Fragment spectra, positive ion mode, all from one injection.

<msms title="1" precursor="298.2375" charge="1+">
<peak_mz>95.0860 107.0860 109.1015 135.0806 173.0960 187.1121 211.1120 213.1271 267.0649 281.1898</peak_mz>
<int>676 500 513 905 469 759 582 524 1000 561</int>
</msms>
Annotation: Low-mass fragments fit 109.1015 C8H13+, 107.0860 C8H11+, 95.0860 C7H11+. RT = 4.2 min

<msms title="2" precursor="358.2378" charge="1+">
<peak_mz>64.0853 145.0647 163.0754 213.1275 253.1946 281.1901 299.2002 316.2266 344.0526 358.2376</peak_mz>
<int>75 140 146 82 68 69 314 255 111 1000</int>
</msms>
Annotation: Low-mass fragments fit 145.0647 C10H9O+. RT = 4.3 min

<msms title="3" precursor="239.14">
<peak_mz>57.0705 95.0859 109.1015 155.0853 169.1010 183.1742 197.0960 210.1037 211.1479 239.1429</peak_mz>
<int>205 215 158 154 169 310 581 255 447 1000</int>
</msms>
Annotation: Low-mass fragments fit 169.1010 C13H13+, 109.1015 C8H13+, 95.0859 C7H11+. RT = 4.3 min

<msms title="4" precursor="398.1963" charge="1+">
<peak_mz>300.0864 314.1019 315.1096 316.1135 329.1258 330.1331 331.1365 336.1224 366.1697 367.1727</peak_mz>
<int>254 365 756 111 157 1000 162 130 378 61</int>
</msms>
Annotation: Not annotated. RT = 4.3 min

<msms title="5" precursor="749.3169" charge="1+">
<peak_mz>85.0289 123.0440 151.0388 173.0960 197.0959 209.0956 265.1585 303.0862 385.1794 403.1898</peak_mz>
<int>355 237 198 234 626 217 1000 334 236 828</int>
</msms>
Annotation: Low-mass fragments fit 173.0960 C12H13O+, 123.0440 C7H7O2+, 85.0289 C4H5O2+. RT = 4.4 min

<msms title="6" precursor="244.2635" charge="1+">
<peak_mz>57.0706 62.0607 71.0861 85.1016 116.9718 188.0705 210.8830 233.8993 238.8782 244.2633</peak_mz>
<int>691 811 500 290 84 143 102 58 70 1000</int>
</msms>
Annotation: Low-mass fragments fit 85.1016 C6H13+, 71.0861 C5H11+. RT = 4.4 min

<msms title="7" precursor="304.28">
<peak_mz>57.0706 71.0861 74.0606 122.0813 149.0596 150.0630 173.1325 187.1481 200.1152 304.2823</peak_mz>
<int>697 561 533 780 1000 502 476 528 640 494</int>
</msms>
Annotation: Low-mass fragments fit 74.0606 C3H8NO+, 71.0861 C5H11+. RT = 4.5 min

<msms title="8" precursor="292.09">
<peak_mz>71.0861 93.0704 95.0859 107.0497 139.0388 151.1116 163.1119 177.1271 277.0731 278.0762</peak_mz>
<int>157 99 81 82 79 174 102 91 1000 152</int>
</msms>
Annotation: Low-mass fragments fit 139.0388 C7H7O3+, 107.0497 C7H7O+, 71.0861 C5H11+. RT = 4.5 min

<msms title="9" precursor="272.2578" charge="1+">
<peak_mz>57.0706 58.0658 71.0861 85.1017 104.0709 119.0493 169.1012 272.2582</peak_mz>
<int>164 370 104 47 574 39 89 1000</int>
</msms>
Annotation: Low-mass fragments fit 104.0709 C4H10NO2+, 85.1017 C6H13+, 71.0861 C5H11+. RT = 4.5 min

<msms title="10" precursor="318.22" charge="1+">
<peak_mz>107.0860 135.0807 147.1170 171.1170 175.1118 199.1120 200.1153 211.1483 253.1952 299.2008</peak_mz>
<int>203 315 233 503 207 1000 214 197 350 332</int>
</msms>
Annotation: Low-mass fragments fit 171.1170 C13H15+, 147.1170 C11H15+, 107.0860 C8H11+. RT = 4.5 min

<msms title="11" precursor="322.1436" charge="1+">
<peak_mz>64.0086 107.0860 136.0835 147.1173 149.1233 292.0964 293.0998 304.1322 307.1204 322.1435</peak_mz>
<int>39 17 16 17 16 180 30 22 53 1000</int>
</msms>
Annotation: Low-mass fragments fit 147.1173 C11H15+, 107.0860 C8H11+. RT = 4.6 min

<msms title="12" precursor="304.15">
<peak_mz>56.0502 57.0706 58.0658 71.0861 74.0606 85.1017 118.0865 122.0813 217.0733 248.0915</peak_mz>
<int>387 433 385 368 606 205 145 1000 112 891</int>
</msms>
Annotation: Low-mass fragments fit 122.0813 C4H12NO3+, 74.0606 C3H8NO+, 71.0861 C5H11+. RT = 4.6 min

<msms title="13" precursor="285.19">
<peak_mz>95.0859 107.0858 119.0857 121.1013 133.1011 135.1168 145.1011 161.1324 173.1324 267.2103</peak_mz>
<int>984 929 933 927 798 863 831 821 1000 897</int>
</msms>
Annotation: Low-mass fragments fit 135.1168 C10H15+, 107.0858 C8H11+, 95.0859 C7H11+. RT = 4.6 min

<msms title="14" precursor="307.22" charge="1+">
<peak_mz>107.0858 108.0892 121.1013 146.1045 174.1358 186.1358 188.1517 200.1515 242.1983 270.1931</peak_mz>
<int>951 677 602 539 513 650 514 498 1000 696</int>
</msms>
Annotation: Low-mass fragments fit 107.0858 C8H11+. RT = 4.7 min

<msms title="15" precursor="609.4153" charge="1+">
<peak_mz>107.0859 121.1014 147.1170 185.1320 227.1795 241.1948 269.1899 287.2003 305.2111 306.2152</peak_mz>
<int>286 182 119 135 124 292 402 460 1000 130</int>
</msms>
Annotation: Possibly a dimer of the ion at 305.2111. Low-mass fragments fit 147.1170 C11H15+, 107.0859 C8H11+. RT = 4.7 min

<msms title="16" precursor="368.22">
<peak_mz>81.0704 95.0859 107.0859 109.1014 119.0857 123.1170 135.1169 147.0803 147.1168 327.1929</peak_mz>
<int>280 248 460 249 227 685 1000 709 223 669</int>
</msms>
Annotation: Low-mass fragments fit 147.0803 C10H11O+, 135.1169 C10H15+, 123.1170 C9H15+. RT = 4.9 min

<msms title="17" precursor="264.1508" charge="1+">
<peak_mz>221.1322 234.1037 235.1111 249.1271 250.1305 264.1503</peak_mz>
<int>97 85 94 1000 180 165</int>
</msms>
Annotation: Probably not a sample metabolite as such: calcium adduct ion, CaC13H24N2O+. (p = 0.65). RT = 5.0 min

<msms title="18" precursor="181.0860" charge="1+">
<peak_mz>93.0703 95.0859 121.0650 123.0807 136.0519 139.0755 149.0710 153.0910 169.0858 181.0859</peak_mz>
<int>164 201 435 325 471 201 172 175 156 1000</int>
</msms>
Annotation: Low-mass fragments fit 123.0807 C8H11O+, 121.0650 C8H9O+, 95.0859 C7H11+. RT = 5.0 min

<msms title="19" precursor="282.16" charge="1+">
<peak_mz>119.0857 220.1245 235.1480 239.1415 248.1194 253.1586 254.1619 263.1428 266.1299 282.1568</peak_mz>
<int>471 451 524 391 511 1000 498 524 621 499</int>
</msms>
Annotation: Low-mass fragments fit 119.0857 C9H11+. RT = 5.0 min

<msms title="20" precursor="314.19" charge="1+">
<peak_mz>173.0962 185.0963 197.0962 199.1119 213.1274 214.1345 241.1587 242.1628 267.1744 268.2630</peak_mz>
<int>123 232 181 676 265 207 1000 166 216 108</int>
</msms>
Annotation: No annotation. RT = 5.0 min

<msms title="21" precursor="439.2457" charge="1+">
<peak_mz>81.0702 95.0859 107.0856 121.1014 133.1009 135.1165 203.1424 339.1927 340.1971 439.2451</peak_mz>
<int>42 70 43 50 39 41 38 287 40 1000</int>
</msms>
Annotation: Low-mass fragments fit 107.0856 C8H11+, 95.0859 C7H11+, 81.0702 C6H9+. RT = 5.1 min

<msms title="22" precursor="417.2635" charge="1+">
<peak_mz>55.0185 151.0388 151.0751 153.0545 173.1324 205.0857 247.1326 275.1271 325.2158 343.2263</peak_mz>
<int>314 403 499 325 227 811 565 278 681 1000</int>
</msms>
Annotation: Low-mass fragments fit 173.1324 C13H17+, 153.0545 C8H9O3+, 151.0388 C8H7O3+. RT = 5.1 min

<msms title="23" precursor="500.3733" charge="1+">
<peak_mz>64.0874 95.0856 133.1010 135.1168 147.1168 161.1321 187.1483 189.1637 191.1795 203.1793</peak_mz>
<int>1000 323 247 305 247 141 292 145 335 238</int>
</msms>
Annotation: Low-mass fragments fit 147.1168 C11H15+, 135.1168 C10H15+, 95.0856 C7H11+. RT = 5.2 min

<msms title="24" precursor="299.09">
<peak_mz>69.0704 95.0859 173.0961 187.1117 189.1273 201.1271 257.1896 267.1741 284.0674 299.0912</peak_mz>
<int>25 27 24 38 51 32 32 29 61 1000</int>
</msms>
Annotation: Low-mass fragments fit 95.0859 C7H11+, 69.0704 C5H9+. RT = 5.2 min

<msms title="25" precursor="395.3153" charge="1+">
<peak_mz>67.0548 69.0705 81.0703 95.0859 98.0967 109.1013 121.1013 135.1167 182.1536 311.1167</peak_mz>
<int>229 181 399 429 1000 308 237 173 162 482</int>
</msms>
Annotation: Low-mass fragments fit 98.0967 C6H12N+, 95.0859 C7H11+, 81.0703 C6H9+. RT = 5.3 min

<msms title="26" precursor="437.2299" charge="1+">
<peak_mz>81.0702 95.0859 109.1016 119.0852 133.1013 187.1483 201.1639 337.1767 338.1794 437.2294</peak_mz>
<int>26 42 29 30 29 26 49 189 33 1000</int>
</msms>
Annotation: Low-mass fragments fit 133.1013 C10H13+, 109.1016 C8H13+, 95.0859 C7H11+. RT = 5.3 min

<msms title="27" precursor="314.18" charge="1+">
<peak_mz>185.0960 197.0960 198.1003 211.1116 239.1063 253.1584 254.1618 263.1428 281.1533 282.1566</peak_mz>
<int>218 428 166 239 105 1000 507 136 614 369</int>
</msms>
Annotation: Unassigned. RT = 5.3 min

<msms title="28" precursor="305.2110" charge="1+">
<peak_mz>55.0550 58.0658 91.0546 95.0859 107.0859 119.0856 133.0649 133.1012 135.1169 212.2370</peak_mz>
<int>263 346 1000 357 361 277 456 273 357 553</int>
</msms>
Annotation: Low-mass fragments fit 107.0859 C8H11+, 95.0859 C7H11+, 91.0546 C7H7+. Possible markers: 91.0546 (benzyl or tropylium). RT = 5.4 min

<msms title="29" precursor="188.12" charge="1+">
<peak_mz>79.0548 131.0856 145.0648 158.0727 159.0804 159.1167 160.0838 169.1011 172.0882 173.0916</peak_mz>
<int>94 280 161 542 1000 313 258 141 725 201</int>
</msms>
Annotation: Low-mass fragments fit 159.1167 C12H15+, 159.0804 C11H11O+, 131.0856 C10H11+. RT = 5.4 min

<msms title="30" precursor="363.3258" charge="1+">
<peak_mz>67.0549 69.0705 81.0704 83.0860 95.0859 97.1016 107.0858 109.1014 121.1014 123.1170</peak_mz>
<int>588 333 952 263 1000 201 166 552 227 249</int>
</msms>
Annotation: Low-mass fragments fit 109.1014 C8H13+, 95.0859 C7H11+, 81.0704 C6H9+. RT = 5.4 min

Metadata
Organism: Euphorbiaceae
Instrument: Q-Exactive Plus
Preparation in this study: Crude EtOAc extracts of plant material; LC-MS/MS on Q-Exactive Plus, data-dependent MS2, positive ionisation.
Material: plant crude extract
Extract: ethyl acetate
Method: Q-Exactive Plus, ddMS2, positive mode
Setting: New Caledonia
Dataset: New Caledonian Euphorbiaceae part2
